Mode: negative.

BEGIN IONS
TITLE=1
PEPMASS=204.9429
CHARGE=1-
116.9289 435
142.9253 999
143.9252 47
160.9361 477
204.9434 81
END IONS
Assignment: Reads as inorganic or metal-containing ion. Confidence 0.80. It comes off at 10.4 min. Energy setting: 40.

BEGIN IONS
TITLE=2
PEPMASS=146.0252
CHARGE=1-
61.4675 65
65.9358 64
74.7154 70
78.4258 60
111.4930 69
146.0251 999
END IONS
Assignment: Ion formula probably C8H4NO2-. A better scan would help confirm this. It comes off at 10.3 min. Energy setting: 40.

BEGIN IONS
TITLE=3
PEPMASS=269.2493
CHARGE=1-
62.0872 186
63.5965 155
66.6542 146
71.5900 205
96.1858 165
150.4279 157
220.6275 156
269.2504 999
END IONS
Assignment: Ion formula probably C17H33O2-. A better scan would help confirm this. It comes off at 10.1 min. Energy setting: 40.

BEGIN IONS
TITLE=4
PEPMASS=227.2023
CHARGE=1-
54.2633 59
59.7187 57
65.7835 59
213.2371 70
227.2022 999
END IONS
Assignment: Ion formula probably C14H27O2-. A better scan would help confirm this. It comes off at 10.3 min. Energy setting: 40.

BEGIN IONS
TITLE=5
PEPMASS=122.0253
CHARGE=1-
66.0350 429 C4H4N-
94.0302 999 C5H4NO-
102.9286 99
122.0250 798 C6H4NO2- (precursor)
END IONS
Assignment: Likely formula C6H5NO2 ([M-H]-, ion C6H4NO2-). Confidence 0.89. It comes off at 10.2 min. Energy setting: 40.

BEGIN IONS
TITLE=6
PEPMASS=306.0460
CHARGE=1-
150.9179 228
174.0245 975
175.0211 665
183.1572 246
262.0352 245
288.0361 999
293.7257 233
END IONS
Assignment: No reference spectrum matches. Formula candidates: C14H10ClFN3O2- 0.32. Neutral losses: H2O to 288.0361. It comes off at 10.2 min. Energy setting: 40.

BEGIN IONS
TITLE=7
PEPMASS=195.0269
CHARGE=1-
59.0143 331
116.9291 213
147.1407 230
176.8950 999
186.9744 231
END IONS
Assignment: Reads as inorganic or metal-containing ion. Confidence 0.65. The spectrum may be mixed. It comes off at 10.1 min. Energy setting: 40.

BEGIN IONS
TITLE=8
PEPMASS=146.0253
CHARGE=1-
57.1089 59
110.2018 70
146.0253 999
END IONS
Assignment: Ion formula probably C8H4NO2-. A better scan would help confirm this. It comes off at 10.1 min. Energy setting: 40.

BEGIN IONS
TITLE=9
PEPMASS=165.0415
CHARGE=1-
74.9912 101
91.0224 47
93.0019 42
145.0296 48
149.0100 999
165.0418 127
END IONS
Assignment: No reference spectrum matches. Formula candidates: C6H13OS2- 0.59. Top candidate: [M-H]- of C6H14OS2. If C6H13OS2-: peaks explained: 149.0100 C5H9OS2-, 91.0224 C3H7OS-, 74.9912 C2H3OS-. It comes off at 10.1 min. Energy setting: 40.

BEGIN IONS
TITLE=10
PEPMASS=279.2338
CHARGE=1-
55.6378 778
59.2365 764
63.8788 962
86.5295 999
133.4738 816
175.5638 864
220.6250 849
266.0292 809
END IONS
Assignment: Ion formula probably C18H31O2-. A better scan would help confirm this. Some main peaks are unassigned, so the spectrum may be mixed. It comes off at 10.3 min. Energy setting: 40.

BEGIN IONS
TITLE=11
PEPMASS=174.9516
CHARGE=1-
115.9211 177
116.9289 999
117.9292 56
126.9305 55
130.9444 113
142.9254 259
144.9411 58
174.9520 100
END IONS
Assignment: Reads as inorganic or metal-containing ion. Confidence 0.80. It comes off at 10.3 min. Energy setting: 40.

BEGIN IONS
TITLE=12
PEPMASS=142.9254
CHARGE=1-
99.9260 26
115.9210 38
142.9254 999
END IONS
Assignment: Ion formula probably C3BrN2-. It comes off at 10.4 min. Energy setting: 40.

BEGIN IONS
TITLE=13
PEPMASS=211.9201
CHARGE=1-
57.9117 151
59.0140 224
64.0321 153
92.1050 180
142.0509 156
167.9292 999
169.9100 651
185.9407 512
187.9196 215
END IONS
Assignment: Reads as inorganic or metal-containing ion. Confidence 0.80. It comes off at 10.1 min. Energy setting: 40.

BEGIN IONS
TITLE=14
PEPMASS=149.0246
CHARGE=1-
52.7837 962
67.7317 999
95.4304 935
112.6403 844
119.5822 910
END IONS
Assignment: Ion formula probably C8H5O3-. A better scan would help confirm this. Some main peaks are unassigned, so the spectrum may be mixed. It comes off at 10.2 min. Energy setting: 40.

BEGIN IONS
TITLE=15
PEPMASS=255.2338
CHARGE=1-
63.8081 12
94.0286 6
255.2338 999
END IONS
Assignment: Ion formula probably C16H31O2-. A better scan would help confirm this. It comes off at 10.0 min. Energy setting: 40.

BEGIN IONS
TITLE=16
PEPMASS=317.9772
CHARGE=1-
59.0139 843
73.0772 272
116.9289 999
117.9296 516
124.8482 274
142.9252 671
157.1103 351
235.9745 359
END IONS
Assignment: Reads as inorganic or metal-containing ion. Confidence 0.80. It comes off at 10.3 min. Energy setting: 40.

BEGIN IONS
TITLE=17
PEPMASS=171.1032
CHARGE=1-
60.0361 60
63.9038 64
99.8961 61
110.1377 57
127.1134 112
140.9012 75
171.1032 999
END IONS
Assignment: Composition C9H15O3-; not identified further. It comes off at 10.2 min. Energy setting: 40.

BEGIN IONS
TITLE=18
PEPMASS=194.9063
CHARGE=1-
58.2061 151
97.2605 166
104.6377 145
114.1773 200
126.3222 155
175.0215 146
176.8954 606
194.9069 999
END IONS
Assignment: Reads as inorganic or metal-containing ion. A better scan would help confirm this. Confidence 0.78. It comes off at 10.1 min. Energy setting: 40.

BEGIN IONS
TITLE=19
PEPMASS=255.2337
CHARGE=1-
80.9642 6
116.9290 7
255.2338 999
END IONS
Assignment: Ion formula probably C16H31O2-. A better scan would help confirm this. It comes off at 10.4 min. Energy setting: 40.

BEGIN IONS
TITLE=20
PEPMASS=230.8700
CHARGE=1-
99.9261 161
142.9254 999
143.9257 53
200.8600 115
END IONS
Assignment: Reads as inorganic or metal-containing ion. Confidence 0.80. The spectrum may be mixed. It comes off at 10.3 min. Energy setting: 40.

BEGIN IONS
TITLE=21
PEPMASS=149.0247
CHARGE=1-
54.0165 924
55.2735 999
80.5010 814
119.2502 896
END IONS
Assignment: Ion formula probably C8H5O3-. A better scan would help confirm this. Some main peaks are unassigned, so the spectrum may be mixed. It comes off at 10.0 min. Energy setting: 40.

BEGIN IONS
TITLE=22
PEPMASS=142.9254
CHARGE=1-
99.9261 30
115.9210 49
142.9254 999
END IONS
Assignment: Ion formula probably C3BrN2-. It comes off at 10.1 min. Energy setting: 40.

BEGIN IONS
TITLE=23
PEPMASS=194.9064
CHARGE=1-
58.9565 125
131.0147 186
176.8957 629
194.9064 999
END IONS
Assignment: Reads as inorganic or metal-containing ion. A better scan would help confirm this. Confidence 0.78. The spectrum may be mixed. It comes off at 10.3 min. Energy setting: 40.

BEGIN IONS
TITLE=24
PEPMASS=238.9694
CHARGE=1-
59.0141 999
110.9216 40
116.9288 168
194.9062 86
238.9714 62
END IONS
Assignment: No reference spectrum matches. Formula candidates: C6H7O6S2- 0.37. It comes off at 10.3 min. Energy setting: 40.

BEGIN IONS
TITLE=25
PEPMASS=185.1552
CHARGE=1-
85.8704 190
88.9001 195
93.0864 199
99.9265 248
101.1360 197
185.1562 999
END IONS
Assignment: Likely formula C11H22O2 ([M-H]-, ion C11H21O2-). The spectrum may be mixed. It comes off at 10.3 min. Energy setting: 40.

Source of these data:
Organism: Mus musculus
Mass spectrometer: Thermo Q Exactive HF hybrid Orbitrap
Study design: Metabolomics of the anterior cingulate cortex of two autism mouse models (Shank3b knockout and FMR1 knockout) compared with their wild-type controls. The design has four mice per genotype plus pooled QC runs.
Sample: material: anterior cingulate cortex; strain: C57 (wild-type control for Shank3b); genotype: wild type; chromatography: Reversed phase; Thermo Hypersil GOLD aQ (100 x 2.1mm,1.9um); treatment: WT
Dataset: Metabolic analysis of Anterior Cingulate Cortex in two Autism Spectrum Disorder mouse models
